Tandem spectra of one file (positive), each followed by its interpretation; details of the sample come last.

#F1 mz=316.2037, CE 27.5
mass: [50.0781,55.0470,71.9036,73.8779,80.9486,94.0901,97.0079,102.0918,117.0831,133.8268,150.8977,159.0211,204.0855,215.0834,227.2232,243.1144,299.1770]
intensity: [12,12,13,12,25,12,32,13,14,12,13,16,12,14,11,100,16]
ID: Best ion formula, uncertain: C16H31NO3P+. Another ion of the same compound would help confirm this. tR 137 s.

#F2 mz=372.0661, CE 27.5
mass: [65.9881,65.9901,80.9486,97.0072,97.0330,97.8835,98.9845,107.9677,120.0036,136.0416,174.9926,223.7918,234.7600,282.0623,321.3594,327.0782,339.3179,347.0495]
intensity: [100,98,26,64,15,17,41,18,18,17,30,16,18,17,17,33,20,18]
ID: Likely inorganic or metal-containing ion. A better scan would help confirm this. (p = 0.78) The spectrum may be mixed. tR 137 s.

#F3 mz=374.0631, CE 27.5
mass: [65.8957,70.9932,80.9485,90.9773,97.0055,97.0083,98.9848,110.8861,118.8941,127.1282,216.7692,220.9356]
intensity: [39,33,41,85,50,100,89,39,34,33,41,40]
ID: Likely inorganic or metal-containing ion. (p = 0.65). tR 137 s.

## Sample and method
Species: Homo sapiens
Acquired on: Thermo Q Exactive Orbitrap
Time: day 19
Extract: hexane phase
Method: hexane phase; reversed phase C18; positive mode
Strain: TERT-hWA
Treatment: adipogenic differentiation cocktail
Material: Adipocyte spheroids
Title: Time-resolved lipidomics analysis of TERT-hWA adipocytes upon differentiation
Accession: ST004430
